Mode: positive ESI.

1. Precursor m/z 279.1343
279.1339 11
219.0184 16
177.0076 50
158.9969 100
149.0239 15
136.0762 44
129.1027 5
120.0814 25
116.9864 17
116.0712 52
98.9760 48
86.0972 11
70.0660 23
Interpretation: Ion formula C14H19N2O4+; adduct and structure open. Some main peaks are unassigned, so the spectrum may be mixed. Elutes at 55 s.

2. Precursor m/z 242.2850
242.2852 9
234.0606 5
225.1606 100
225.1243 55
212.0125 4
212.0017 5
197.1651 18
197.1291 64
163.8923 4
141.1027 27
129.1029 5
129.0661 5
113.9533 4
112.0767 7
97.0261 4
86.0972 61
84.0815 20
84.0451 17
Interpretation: Best ion formula, uncertain: C16H36N+. Some main peaks are unassigned, so the spectrum may be mixed. Elutes at 77 s.

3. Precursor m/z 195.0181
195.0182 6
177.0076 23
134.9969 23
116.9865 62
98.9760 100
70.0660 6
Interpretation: Likely calcium adduct ion: CaC4H11O6+. Estimated probability 0.76. Elutes at 94 s.

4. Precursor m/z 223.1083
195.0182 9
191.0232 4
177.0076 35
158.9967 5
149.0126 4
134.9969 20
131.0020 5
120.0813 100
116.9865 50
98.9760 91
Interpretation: Likely formula C11H14N2O3 ([M+H]+, ion C11H15N2O3+). Some main peaks are unassigned, so the spectrum may be mixed. Elutes at 192 s.

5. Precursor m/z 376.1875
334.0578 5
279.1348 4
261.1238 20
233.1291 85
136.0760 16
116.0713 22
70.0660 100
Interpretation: [M+H]+ of C19H25N3O5; a weak lead is Pro-Tyr-Pro, O=C(NC(Cc1ccc(O)cc1)C(=O)N1CCCC1C(=O)O)C1CCCN1 or something close to it. Estimated probability 0.52. Elutes at 215 s.
Peaks:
m/z 70.0660 C4H8N+
m/z 116.0713 C5H10NO2+
m/z 136.0760 C8H10NO+
m/z 233.1291 C13H17N2O2+ (C6H9NO3 lost)
m/z 261.1238 C14H17N2O3+ (C5H9NO2 lost)
m/z 279.1348 C14H19N2O4+ (C5H7NO lost)
Possible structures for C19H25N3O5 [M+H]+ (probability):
Pro-Tyr-Pro, O=C(NC(Cc1ccc(O)cc1)C(=O)N1CCCC1C(=O)O)C1CCCN1 47%
other 53%

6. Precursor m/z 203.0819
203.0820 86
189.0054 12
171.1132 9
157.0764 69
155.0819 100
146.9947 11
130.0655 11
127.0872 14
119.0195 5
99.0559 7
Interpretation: Ion formula C11H11N2O2+; adduct and structure open. Elutes at 239 s.

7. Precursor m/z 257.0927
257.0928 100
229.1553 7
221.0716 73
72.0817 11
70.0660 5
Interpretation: Likely formula C14H12N2O3 ([M+H]+, ion C14H13N2O3+). Estimated probability 0.77. Elutes at 264 s.
Peaks:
m/z 70.0660 C4H8N+ (C10H5NO3 lost)
m/z 221.0716 C14H9N2O+ (2 H2O lost)
m/z 257.0928 C14H13N2O3+ (precursor)

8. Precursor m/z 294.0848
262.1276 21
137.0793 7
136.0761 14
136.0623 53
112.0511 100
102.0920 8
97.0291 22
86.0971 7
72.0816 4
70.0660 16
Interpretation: Small ions: 136.0761 C8H10NO+, 136.0623 C5H6N5+, 112.0511 C4H6N3O+, 102.0920 C5H12NO+, 97.0291 C5H5O2+, 86.0971 C5H12N+. No confident formula. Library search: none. Elutes at 310 s.

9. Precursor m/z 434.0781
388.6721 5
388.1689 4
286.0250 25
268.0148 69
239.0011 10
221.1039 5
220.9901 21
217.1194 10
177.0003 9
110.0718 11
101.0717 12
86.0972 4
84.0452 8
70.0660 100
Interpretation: Small ions: 110.0718 C5H8N3+, 101.0717 C4H9N2O+, 84.0452 C4H6NO+. No confident formula. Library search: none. Elutes at 315 s.

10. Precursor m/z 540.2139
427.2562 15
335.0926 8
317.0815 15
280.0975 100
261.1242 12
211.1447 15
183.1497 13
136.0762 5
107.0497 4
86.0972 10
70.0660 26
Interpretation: Small ions: 136.0762 C8H10NO+, 86.0972 C5H12N+. Formula candidates: C31H30N3O6+ 0.28. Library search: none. Elutes at 317 s.

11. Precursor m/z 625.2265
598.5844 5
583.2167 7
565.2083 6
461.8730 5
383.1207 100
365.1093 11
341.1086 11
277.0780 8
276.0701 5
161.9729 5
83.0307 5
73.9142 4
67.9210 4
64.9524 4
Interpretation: Formula candidates: C31H38NaO12+ 0.33. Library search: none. Elutes at 319 s.

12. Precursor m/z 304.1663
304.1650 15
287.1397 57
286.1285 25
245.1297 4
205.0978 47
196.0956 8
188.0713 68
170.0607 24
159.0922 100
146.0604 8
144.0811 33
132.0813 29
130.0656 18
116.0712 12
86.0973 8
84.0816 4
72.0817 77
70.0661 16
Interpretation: [M+H]+ of C16H21N3O3; probably Val-trp, CC(C)C(N)C(=O)NC(Cc1c[nH]c2ccccc12)C(=O)O or a near isomer. Likely class: Carboxylic acids and derivatives. Estimated probability 0.74. Elutes at 328 s.
Peaks:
m/z 70.0661 C4H8N+
m/z 72.0817 C4H10N+
m/z 84.0816 C5H10N+
m/z 86.0973 C5H12N+
m/z 116.0712 C5H10NO2+ (C11H12N2O lost)
m/z 130.0656 C9H8N+ (C7H14N2O3 lost)
m/z 132.0813 C9H10N+ (C7H12N2O3 lost)
m/z 144.0811 C10H10N+ (C6H12N2O3 lost)
m/z 146.0604 C9H8NO+ (C7H14N2O2 lost)
m/z 159.0922 C10H11N2+ (C6H11NO3 lost)
m/z 170.0607 C11H8NO+ (C5H14N2O2 lost)
m/z 188.0713 C11H10NO2+ (C5H12N2O lost)
m/z 205.0978 C11H13N2O2+ (C5H9NO lost)
m/z 245.1297 C14H17N2O2+ (C2H5NO lost)
m/z 287.1397 C16H19N2O3+ (NH3 lost)
m/z 304.1650 C16H22N3O3+ (precursor)
Possible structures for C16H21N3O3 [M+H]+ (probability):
Val-trp, CC(C)C(N)C(=O)NC(Cc1c[nH]c2ccccc12)C(=O)O 74%
tryptophylvaline, CC(C)C(NC(=O)C(N)Cc1c[nH]c2ccccc12)C(=O)O 4%
2-(2-aminopentanoylamino)-3-(1H-indol-3-yl)propanoic acid, CCCC(N)C(=O)NC(Cc1c[nH]c2ccccc12)C(=O)O 3%
other 19%

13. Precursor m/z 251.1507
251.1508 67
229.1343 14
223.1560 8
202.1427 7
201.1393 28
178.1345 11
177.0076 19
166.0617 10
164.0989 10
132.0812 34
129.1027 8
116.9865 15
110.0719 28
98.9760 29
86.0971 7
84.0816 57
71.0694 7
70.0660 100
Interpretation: Ion formula C12H19N4O2+; adduct and structure open. Likely class: Carboxylic acids and derivatives. This scan alone may not settle the call. Estimated probability 0.93. Elutes at 348 s.
Peaks:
m/z 70.0660 C4H8N+ (C8H11N3O2 lost)
m/z 84.0816 C5H10N+ (C7H9N3O2 lost)
m/z 86.0971 C5H12N+ (C7H7N3O2 lost)
m/z 110.0719 C5H8N3+ (C7H11NO2 lost)
m/z 129.1027 C6H13N2O+ (C6H6N2O lost)
m/z 132.0812 C9H10N+ (C3H9N3O2 lost)
m/z 166.0617 C7H8N3O2+ (C5H11N lost)
m/z 178.1345 C10H16N3+ (C2H3NO2 lost)
m/z 223.1560 C11H19N4O+ (CO lost)
m/z 251.1508 C12H19N4O2+ (precursor)

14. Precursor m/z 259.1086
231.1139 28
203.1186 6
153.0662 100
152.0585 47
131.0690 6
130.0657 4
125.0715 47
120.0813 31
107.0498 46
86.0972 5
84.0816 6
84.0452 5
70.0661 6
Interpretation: Neutral losses: CO to 231.1139. Formula candidates: C14H15N2O3+ 0.83. If C14H15N2O3+: peaks explained: 231.1139 C13H15N2O2+, 203.1186 C12H15N2O+, 153.0662 C7H9N2O2+, 130.0657 C9H8N+, 125.0715 C6H9N2O+, 120.0813 C8H10N+, 107.0498 C7H7O+, 84.0816 C5H10N+, 84.0452 C4H6NO+, 70.0661 C4H8N+. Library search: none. Elutes at 350 s.

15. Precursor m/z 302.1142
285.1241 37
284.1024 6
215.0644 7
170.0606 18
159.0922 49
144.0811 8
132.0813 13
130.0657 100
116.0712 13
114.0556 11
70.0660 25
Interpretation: Small ions: 159.0922 C10H11N2+, 144.0811 C10H10N+, 132.0813 C9H10N+, 130.0657 C9H8N+, 116.0712 C5H10NO2+, 114.0556 C5H8NO2+. No confident formula. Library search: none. Elutes at 350 s.

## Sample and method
Source: Bacillus amyloliquefaciens
Mass spectrometer: Q Exactive
Preparation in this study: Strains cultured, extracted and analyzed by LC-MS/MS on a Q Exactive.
Strain: GZYCT-4
Data set: Tiny Earth JGI strains Batch 1
